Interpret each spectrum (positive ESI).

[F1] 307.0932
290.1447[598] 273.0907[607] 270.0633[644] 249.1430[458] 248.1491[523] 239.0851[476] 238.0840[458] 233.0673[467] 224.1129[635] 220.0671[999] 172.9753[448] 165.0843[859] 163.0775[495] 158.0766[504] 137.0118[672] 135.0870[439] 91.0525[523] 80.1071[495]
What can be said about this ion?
Ion formula probably C17H16NaO4+. A better scan would help confirm this. Some main peaks are unassigned, so the spectrum may be mixed. RT = 357 s

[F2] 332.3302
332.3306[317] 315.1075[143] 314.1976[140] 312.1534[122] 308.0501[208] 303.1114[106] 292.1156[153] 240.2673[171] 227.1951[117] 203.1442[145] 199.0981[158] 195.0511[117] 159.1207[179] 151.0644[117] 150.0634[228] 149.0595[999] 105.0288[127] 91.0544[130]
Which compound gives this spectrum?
Ion formula probably C23H42N+. A better scan would help confirm this. Some main peaks are unassigned, so the spectrum may be mixed. RT = 388 s

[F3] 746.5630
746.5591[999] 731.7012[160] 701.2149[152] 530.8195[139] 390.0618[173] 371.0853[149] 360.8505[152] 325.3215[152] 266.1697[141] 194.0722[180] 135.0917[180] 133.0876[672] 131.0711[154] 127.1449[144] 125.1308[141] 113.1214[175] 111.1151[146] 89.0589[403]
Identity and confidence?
Ion formula probably C37H80NO13+. A better scan would help confirm this. RT = 421 s

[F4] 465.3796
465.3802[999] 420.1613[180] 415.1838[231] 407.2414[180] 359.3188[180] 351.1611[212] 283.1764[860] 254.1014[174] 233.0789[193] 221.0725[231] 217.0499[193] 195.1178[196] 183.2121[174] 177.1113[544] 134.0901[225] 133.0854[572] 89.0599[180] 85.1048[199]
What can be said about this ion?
Ion formula probably C25H53O7+. RT = 421 s

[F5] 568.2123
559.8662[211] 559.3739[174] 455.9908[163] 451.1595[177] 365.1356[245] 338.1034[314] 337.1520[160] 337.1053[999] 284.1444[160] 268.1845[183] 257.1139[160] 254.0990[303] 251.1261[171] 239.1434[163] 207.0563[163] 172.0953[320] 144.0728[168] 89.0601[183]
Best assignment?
Losses from the precursor: C8H13NO5 to 365.1356. Small ions: 89.0601 C4H9O2+. RT = 431 s

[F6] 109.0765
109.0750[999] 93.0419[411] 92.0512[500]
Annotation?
Ion formula probably C6H9N2+. A better scan would help confirm this. RT = 514 s

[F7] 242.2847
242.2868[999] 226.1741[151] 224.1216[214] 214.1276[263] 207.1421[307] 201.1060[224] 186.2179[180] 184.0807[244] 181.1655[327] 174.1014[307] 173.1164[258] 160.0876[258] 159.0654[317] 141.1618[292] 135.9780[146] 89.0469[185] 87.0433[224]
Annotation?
Ion formula probably C16H36N+. Some main peaks are unassigned, so the spectrum may be mixed. RT = 519 s

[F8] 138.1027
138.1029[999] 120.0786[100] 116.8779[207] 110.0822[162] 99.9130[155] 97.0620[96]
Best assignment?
Ion formula probably C7H12N3+. A better scan would help confirm this. RT = 551 s

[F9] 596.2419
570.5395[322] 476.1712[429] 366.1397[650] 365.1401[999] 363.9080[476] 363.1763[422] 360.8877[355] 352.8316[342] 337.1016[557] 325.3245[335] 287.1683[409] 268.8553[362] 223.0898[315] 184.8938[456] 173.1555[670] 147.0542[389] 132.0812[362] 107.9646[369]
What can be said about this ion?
Small ions: 132.0812 C9H10N+. RT = 553 s

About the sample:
Species: Homo sapiens
Instrument: maXis (Bruker Daltonics maXis series)
Preparation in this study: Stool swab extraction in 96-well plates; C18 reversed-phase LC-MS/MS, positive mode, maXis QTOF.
Run details: material: human stool
Data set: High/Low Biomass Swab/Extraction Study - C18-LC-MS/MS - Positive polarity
